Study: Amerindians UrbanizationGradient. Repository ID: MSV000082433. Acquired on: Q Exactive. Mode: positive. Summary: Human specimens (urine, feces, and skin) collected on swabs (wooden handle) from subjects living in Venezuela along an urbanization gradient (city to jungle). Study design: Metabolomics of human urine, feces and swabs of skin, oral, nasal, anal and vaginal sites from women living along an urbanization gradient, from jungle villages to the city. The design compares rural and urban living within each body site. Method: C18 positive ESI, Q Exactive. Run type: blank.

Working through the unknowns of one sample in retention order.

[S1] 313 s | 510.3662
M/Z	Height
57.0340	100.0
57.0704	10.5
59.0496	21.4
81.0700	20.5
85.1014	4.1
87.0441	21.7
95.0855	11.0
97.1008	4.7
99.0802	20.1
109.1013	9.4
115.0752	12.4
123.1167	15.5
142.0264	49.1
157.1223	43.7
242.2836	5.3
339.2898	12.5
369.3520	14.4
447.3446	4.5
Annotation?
Low-mass fragments fit 123.1167 C9H15+, 109.1013 C8H13+, 95.0855 C7H11+, 87.0441 C4H7O2+, 81.0700 C6H9+, 59.0496 C3H7O+, 57.0704 C4H9+, 57.0340 C3H5O+.

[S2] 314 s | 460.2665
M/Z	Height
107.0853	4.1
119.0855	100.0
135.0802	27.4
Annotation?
Low-mass fragments fit 119.0855 C9H11+. Tentative formulas, best first: C26H38NO6+ (83% of fragment height).

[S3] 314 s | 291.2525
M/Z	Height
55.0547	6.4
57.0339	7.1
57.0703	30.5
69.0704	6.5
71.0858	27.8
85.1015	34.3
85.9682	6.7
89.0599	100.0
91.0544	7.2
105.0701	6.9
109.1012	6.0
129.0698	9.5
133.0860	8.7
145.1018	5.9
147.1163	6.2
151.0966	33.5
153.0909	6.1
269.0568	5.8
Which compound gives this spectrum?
[M+H]+ of C16H34O4; a weak lead is 2-[2-(2-decoxyethoxy)ethoxy]ethanol, CCCCCCCCCCOCCOCCOCCO or something close to it.
Peak formulas, by exact mass: 55.0547: C4H7+; 57.0339: C3H5O+; 57.0703: C4H9+; 69.0704: C5H9+; 71.0858: C5H11+; 85.1015: C6H13+; 91.0544: C7H7+; 105.0701: C8H9+ (C8H26O4 lost); 109.1012: C8H13+ (C8H22O4 lost); 147.1163: C11H15+ (C5H20O4 lost); 151.0966: C6H15O4+ (C10H20 lost)
Structure candidates for C16H34O4 [M+H]+, most likely first: 2-[2-(2-decoxyethoxy)ethoxy]ethanol, CCCCCCCCCCOCCOCCOCCO: 0.43; none of these: 0.57

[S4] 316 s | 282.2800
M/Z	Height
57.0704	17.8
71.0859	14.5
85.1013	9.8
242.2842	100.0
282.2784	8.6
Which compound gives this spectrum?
Ion formula probably C18H36NO+.
Peak formulas, by exact mass: 57.0704: C4H9+; 71.0859: C5H11+; 85.1013: C6H13+ (C12H23NO lost); 282.2784: C18H36NO+ (precursor)
Structure candidates for C18H37NO2 [M+H-H2O]+, most likely first: N-[(2S,3R)-3-hydroxyhexadecan-2-yl]acetamide, CCCCCCCCCCCCCC(O)C(C)NC(C)=O: 0.08; N-(16-hydroxyhexadecyl)acetamide, CC(=O)NCCCCCCCCCCCCCCCCO: 0.05; N-(1-hydroxyhexadecan-2-yl)acetamide, CCCCCCCCCCCCCCC(CO)NC(C)=O: 0.03; none of these: 0.84

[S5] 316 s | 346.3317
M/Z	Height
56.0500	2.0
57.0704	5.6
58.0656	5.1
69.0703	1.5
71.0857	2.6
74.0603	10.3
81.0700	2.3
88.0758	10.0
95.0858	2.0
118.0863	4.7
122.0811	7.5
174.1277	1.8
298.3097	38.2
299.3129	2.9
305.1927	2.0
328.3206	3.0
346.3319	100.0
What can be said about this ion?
[M+H]+ of C20H43NO3; a weak lead is N,N-bis(2-hydroxyethyl)hexadecan-1-amine oxide, CCCCCCCCCCCCCCCC[N+]([O-])(CCO)CCO or something close to it.
Peak formulas, by exact mass: 56.0500: C3H6N+; 57.0704: C4H9+; 58.0656: C3H8N+; 69.0703: C5H9+; 71.0857: C5H11+; 74.0603: C3H8NO+; 81.0700: C6H9+; 88.0758: C4H10NO+; 95.0858: C7H11+; 118.0863: C5H12NO2+; 122.0811: C4H12NO3+; 298.3097: C19H40NO+ (CH4O2 lost); 328.3206: C20H42NO2+ (H2O lost); 346.3319: C20H44NO3+ (precursor)
Structure candidates for C20H43NO3 [M+H]+, most likely first: N,N-bis(2-hydroxyethyl)hexadecan-1-amine oxide, CCCCCCCCCCCCCCCC[N+]([O-])(CCO)CCO: 0.60; none of these: 0.40

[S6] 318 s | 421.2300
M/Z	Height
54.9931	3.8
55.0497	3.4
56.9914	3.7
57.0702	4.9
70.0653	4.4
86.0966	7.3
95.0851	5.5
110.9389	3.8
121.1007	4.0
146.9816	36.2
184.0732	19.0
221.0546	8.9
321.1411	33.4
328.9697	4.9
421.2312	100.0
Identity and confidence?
Low-mass fragments fit 121.1007 C9H13+, 95.0851 C7H11+, 86.0966 C5H12N+, 70.0653 C4H8N+, 57.0702 C4H9+.

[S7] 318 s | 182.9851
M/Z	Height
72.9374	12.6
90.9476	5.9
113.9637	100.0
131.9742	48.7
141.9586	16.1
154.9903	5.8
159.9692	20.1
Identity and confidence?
Reads as inorganic or metal-containing ion.

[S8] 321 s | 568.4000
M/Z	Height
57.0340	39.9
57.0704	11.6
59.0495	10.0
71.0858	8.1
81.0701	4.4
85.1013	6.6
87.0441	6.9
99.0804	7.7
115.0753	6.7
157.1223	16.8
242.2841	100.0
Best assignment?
Tentative formulas, best first: C35H54NO5+ (98% of fragment height). Assuming C35H54NO5+: fragment formulas: 242.2841 C16H36N+, 157.1223 C9H17O2+, 115.0753 C6H11O2+, 99.0804 C6H11O+, 87.0441 C4H7O2+, 85.1013 C6H13+, 81.0701 C6H9+, 71.0858 C5H11+, 59.0495 C3H7O+, 57.0704 C4H9+, 57.0340 C3H5O+.

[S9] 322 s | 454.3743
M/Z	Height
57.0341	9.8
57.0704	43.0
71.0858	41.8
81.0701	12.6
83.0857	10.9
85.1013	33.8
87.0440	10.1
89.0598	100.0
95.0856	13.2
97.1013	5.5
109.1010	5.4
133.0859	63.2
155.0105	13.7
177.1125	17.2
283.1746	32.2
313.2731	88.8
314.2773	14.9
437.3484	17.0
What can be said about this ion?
[M+NH4]+ of C23H48O7; a weak lead is CCCCCCCCCCCOCCOCCOCCOCCOCCOCCO or something close to it.
Peak formulas, by exact mass: 57.0341: C3H5O+; 57.0704: C4H9+; 71.0858: C5H11+; 81.0701: C6H9+; 83.0857: C6H11+; 85.1013: C6H13+; 87.0440: C4H7O2+; 89.0598: C4H9O2+; 95.0856: C7H11+; 97.1013: C7H13+; 109.1010: C8H13+; 133.0859: C6H13O3+; 177.1125: C8H17O4+; 283.1746: C12H27O7+ (C11H25N lost); 437.3484: C23H49O7+ (NH3 lost)
Structure candidates for C23H48O7 [M+NH4]+, most likely first: CCCCCCCCCCCOCCOCCOCCOCCOCCOCCO: 0.63; none of these: 0.37

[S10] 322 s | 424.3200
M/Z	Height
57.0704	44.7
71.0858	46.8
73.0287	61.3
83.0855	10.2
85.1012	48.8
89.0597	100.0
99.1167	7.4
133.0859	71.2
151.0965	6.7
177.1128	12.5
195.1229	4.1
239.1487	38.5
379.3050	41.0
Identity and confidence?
Low-mass fragments fit 99.1167 C7H15+, 89.0597 C4H9O2+, 85.1012 C6H13+, 83.0855 C6H11+, 73.0287 C3H5O2+, 71.0858 C5H11+, 57.0704 C4H9+.

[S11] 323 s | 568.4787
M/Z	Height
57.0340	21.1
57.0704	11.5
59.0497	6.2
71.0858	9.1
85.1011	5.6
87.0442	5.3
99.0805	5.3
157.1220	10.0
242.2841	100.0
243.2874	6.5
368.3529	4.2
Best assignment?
Composition C30H66NO8+; not identified further. Class: Organooxygen compounds. A better scan would help confirm this.
Peak formulas, by exact mass: 57.0340: C3H5O+; 57.0704: C4H9+; 59.0497: C3H7O+; 71.0858: C5H11+; 85.1011: C6H13+; 87.0442: C4H7O2+; 99.0805: C6H11O+; 157.1220: C9H17O2+; 242.2841: C16H36N+

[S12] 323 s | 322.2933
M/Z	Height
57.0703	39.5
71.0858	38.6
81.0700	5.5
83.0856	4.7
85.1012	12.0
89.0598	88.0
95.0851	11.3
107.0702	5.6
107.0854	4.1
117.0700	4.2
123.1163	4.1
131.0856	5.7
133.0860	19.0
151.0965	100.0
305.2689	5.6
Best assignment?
[M+NH4]+ of C17H36O4; probably 2-[2-(2-undecoxyethoxy)ethoxy]ethanol, CCCCCCCCCCCOCCOCCOCCO or a near isomer. Class: Organooxygen compounds.
Peak formulas, by exact mass: 57.0703: C4H9+; 71.0858: C5H11+; 81.0700: C6H9+; 83.0856: C6H11+; 85.1012: C6H13+; 95.0851: C7H11+; 107.0702: C4H11O3+; 107.0854: C8H11+; 123.1163: C9H15+ (C8H25NO4 lost); 151.0965: C6H15O4+ (C11H25N lost); 305.2689: C17H37O4+ (NH3 lost)
Structure candidates for C17H36O4 [M+NH4]+, most likely first: 2-[2-(2-undecoxyethoxy)ethoxy]ethanol, CCCCCCCCCCCOCCOCCOCCO: 0.71; none of these: 0.29

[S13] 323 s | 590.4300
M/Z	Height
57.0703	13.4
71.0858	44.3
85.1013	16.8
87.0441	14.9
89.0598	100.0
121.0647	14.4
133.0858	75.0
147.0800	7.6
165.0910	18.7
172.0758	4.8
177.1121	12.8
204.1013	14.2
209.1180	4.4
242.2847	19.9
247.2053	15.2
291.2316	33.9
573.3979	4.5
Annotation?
[M+NH4]+ of C31H56O9; a weak lead is CCCCCCCCCc1ccc(OCCOCCOCCOCCOCCOCCOCCOCCO)cc1 or something close to it.
Peak formulas, by exact mass: 57.0703: C4H9+; 71.0858: C5H11+; 85.1013: C6H13+; 87.0441: C4H7O2+; 121.0647: C8H9O+; 147.0800: C10H11O+; 165.0910: C10H13O2+; 172.0758: C11H10NO+; 204.1013: C12H14NO2+; 209.1180: C12H17O3+; 242.2847: C16H36N+; 247.2053: C17H27O+; 291.2316: C19H31O2+; 573.3979: C31H57O9+ (NH3 lost)
Structure candidates for C31H56O9 [M+NH4]+, most likely first: CCCCCCCCCc1ccc(OCCOCCOCCOCCOCCOCCOCCOCCO)cc1: 0.42; CCCCCCC(C)(C)c1ccc(OCCOCCOCCOCCOCCOCCOCCOCCO)cc1: 0.07; CCC(C)CCC(CC)c1ccc(OCCOCCOCCOCCOCCOCCOCCOCCO)cc1: 0.03; none of these: 0.48

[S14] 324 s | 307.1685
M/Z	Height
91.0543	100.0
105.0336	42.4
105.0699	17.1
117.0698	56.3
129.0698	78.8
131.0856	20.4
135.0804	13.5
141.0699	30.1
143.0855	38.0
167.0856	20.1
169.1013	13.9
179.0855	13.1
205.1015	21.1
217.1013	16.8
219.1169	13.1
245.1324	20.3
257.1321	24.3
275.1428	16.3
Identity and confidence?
Ion C21H23O2+, likely [M+H]+ of C21H22O2; structure open.
Peak formulas, by exact mass: 91.0543: C7H7+; 105.0336: C7H5O+; 105.0699: C8H9+; 117.0698: C9H9+ (C12H14O2 lost); 129.0698: C10H9+ (C11H14O2 lost); 131.0856: C10H11+ (C11H12O2 lost); 135.0804: C9H11O+ (C12H12O lost); 141.0699: C11H9+ (C10H14O2 lost); 143.0855: C11H11+ (C10H12O2 lost); 167.0856: C13H11+ (C8H12O2 lost); 169.1013: C13H13+ (C8H10O2 lost); 179.0855: C14H11+ (C7H12O2 lost); 205.1015: C16H13+ (C5H10O2 lost); 217.1013: C17H13+ (C4H10O2 lost); 219.1169: C17H15+ (C4H8O2 lost); 245.1324: C19H17+ (C2H6O2 lost); 257.1321: C20H17+ (CH6O2 lost); 275.1428: C20H19O+ (CH4O lost)

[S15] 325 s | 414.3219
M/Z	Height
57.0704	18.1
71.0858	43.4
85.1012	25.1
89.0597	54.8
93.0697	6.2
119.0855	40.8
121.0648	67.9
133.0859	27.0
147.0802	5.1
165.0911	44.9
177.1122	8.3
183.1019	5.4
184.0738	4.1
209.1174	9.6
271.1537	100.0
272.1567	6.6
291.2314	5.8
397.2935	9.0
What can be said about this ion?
[M+NH4]+ of C23H40O5; a weak lead is nonoxynol 4, CCCCCCCCCc1ccc(OCCOCCOCCOCCO)cc1 or something close to it.
Peak formulas, by exact mass: 57.0704: C4H9+; 71.0858: C5H11+; 85.1012: C6H13+; 93.0697: C7H9+; 119.0855: C9H11+; 121.0648: C8H9O+; 147.0802: C10H11O+; 165.0911: C10H13O2+; 183.1019: C10H15O3+; 209.1174: C12H17O3+; 271.1537: C14H23O5+ (C9H21N lost); 397.2935: C23H41O5+ (NH3 lost)
Structure candidates for C23H40O5 [M+NH4]+, most likely first: CCCCCCC(C)(C)c1ccc(OCCOCCOCCOCCO)cc1: 0.30; nonoxynol 4, CCCCCCCCCc1ccc(OCCOCCOCCOCCO)cc1: 0.19; none of these: 0.51

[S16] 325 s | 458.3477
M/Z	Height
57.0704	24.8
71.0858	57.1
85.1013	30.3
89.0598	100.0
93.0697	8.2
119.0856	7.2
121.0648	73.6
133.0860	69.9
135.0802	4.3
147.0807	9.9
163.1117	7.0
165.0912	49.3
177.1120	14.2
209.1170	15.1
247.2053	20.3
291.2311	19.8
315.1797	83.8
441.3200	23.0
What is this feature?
[M+NH4]+ of C25H44O6; a weak lead is CCCCCCCCCc1ccc(OCCOCCOCCOCCOCCO)cc1 or something close to it. Class: Benzene and substituted derivatives.
Peak formulas, by exact mass: 57.0704: C4H9+; 71.0858: C5H11+; 85.1013: C6H13+; 93.0697: C7H9+; 119.0856: C9H11+; 121.0648: C8H9O+; 135.0802: C9H11O+; 147.0807: C10H11O+; 163.1117: C11H15O+; 165.0912: C10H13O2+; 209.1170: C12H17O3+; 247.2053: C17H27O+; 315.1797: C16H27O6+ (C9H21N lost); 441.3200: C25H45O6+ (NH3 lost)
Structure candidates for C25H44O6 [M+NH4]+, most likely first: CCCCCCC(C)(C)c1ccc(OCCOCCOCCOCCOCCO)cc1: 0.28; CCCCCCCCCc1ccc(OCCOCCOCCOCCOCCO)cc1: 0.14; none of these: 0.58

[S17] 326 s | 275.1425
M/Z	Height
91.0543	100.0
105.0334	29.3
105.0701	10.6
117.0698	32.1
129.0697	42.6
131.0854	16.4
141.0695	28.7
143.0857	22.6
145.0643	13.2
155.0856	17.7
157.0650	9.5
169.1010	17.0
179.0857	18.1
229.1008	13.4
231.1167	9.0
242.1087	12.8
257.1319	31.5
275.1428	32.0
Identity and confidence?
Ion C20H19O+, likely [M+H]+ of C20H18O; structure open.
Peak formulas, by exact mass: 91.0543: C7H7+ (C13H12O lost); 105.0334: C7H5O+ (C13H14 lost); 105.0701: C8H9+ (C12H10O lost); 117.0698: C9H9+ (C11H10O lost); 129.0697: C10H9+ (C10H10O lost); 131.0854: C10H11+ (C10H8O lost); 141.0695: C11H9+ (C9H10O lost); 143.0857: C11H11+ (C9H8O lost); 145.0643: C10H9O+ (C10H10 lost); 155.0856: C12H11+ (C8H8O lost); 157.0650: C11H9O+ (C9H10 lost); 169.1010: C13H13+ (C7H6O lost); 179.0857: C14H11+ (C6H8O lost); 229.1008: C18H13+ (C2H6O lost); 231.1167: C18H15+ (C2H4O lost); 242.1087: C19H14+•; 257.1319: C20H17+ (H2O lost); 275.1428: C20H19O+ (precursor)

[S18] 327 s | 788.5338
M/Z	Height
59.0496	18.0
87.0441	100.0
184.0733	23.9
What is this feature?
Low-mass fragments fit 87.0441 C4H7O2+, 59.0496 C3H7O+.

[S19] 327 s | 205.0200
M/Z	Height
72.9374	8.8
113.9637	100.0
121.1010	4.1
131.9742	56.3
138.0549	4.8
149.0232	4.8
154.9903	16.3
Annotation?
Reads as inorganic or metal-containing ion.

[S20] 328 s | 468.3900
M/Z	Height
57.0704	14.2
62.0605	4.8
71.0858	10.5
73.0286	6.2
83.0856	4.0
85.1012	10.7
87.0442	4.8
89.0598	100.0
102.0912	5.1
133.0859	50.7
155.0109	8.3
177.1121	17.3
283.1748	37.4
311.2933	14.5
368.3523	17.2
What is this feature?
Ion C24H54NO7+, likely [M+NH4]+ of C24H50O7; structure open. Class: Organooxygen compounds.
Peak formulas, by exact mass: 57.0704: C4H9+; 71.0858: C5H11+; 73.0286: C3H5O2+; 83.0856: C6H11+; 85.1012: C6H13+; 87.0442: C4H7O2+; 283.1748: C12H27O7+ (C12H27N lost); 368.3523: C23H46NO2+ (CH8O5 lost)
Structure candidates for C24H50O7 [M+NH4]+, most likely first: Hexaethylene glycol monododecyl ether, CCCCCCCCCCCCOCCOCCOCCOCCOCCOCCO: 0.38; CCCCCCCCCCC(C)OCCOCCOCCOCCOCCOCCO (in silico): 0.05; none of these: 0.57

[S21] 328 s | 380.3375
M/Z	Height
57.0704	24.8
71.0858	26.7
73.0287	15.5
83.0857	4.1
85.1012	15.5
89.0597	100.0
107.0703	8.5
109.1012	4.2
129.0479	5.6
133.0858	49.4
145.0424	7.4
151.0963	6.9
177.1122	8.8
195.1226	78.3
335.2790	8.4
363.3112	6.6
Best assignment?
[M+NH4]+ of C20H42O5; probably 3,6,9,12-Tetraoxatetracosan-1-ol, CCCCCCCCCCCCOCCOCCOCCOCCO or a near isomer. Class: Organooxygen compounds.
Peak formulas, by exact mass: 57.0704: C4H9+; 71.0858: C5H11+; 73.0287: C3H5O2+; 83.0857: C6H11+; 85.1012: C6H13+; 107.0703: C4H11O3+; 109.1012: C8H13+; 151.0963: C6H15O4+; 195.1226: C8H19O5+ (C12H27N lost); 335.2790: C18H39O5+ (C2H7N lost); 363.3112: C20H43O5+ (NH3 lost)
Structure candidates for C20H42O5 [M+NH4]+, most likely first: 3,6,9,12-Tetraoxatetracosan-1-ol, CCCCCCCCCCCCOCCOCCOCCOCCO: 0.79; 2-[2-[2-[2-(5-methylundecoxy)ethoxy]ethoxy]ethoxy]ethanol, CCCCCCC(C)CCCCOCCOCCOCCOCCO: 0.05; none of these: 0.16

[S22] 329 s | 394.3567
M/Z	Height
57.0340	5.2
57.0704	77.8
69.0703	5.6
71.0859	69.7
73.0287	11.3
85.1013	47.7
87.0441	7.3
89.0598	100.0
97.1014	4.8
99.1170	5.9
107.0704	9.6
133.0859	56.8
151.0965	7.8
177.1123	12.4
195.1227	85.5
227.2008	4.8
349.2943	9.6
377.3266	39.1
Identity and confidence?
Low-mass fragments fit 107.0704 C4H11O3+, 99.1170 C7H15+, 89.0598 C4H9O2+, 87.0441 C4H7O2+, 85.1013 C6H13+, 73.0287 C3H5O2+, 71.0859 C5H11+, 69.0703 C5H9+, 57.0704 C4H9+, 57.0340 C3H5O+.

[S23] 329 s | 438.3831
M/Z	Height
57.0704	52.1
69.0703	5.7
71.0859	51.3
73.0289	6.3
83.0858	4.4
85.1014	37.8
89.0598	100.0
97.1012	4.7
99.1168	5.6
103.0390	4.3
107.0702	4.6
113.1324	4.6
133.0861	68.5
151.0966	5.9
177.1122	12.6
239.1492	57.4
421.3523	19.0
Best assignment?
Low-mass fragments fit 99.1168 C7H15+, 89.0598 C4H9O2+, 85.1014 C6H13+, 73.0289 C3H5O2+, 71.0859 C5H11+, 69.0703 C5H9+, 57.0704 C4H9+.

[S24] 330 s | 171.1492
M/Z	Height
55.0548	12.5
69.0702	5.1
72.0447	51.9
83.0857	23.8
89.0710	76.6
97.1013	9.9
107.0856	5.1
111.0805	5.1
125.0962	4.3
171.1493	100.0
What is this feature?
Ion C9H19N2O+, likely [M+H]+ of C9H18N2O; structure open.
Peak formulas, by exact mass: 55.0548: C4H7+ (C5H12N2O lost); 69.0702: C5H9+ (C4H10N2O lost); 72.0447: C3H6NO+ (C6H13N lost); 83.0857: C6H11+ (C3H8N2O lost); 89.0710: C3H9N2O+ (C6H10 lost); 97.1013: C7H13+ (C2H6N2O lost); 107.0856: C8H11+ (CH8N2O lost); 111.0805: C7H11O+ (C2H8N2 lost); 125.0962: C8H13O+ (CH6N2 lost); 171.1493: C9H19N2O+ (precursor)
Structure candidates for C9H18N2O [M+H]+, most likely first: 3-Cyclohexyl-1,1-dimethylurea, CN(C)C(=O)NC1CCCCC1: 0.24; none of these: 0.76

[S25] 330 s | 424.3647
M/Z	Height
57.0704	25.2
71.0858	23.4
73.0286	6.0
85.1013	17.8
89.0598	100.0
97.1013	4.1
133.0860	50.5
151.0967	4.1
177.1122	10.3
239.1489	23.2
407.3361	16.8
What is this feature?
[M+NH4]+ of C22H46O6; a weak lead is Laureth-5, CCCCCCCCCCCCOCCOCCOCCOCCOCCO or something close to it.
Peak formulas, by exact mass: 57.0704: C4H9+; 71.0858: C5H11+; 73.0286: C3H5O2+; 85.1013: C6H13+; 97.1013: C7H13+; 151.0967: C6H15O4+; 239.1489: C10H23O6+ (C12H27N lost); 407.3361: C22H47O6+ (NH3 lost)
Structure candidates for C22H46O6 [M+NH4]+, most likely first: Laureth-5, CCCCCCCCCCCCOCCOCCOCCOCCOCCO: 0.69; CCCCCC(C)CCCCCOCCOCCOCCOCCOCCO: 0.07; CCCCCCCCC(C)CCOCCOCCOCCOCCOCCO: 0.06; CCCCCCC(C)CCCCOCCOCCOCCOCCOCCO: 0.03; none of these: 0.15
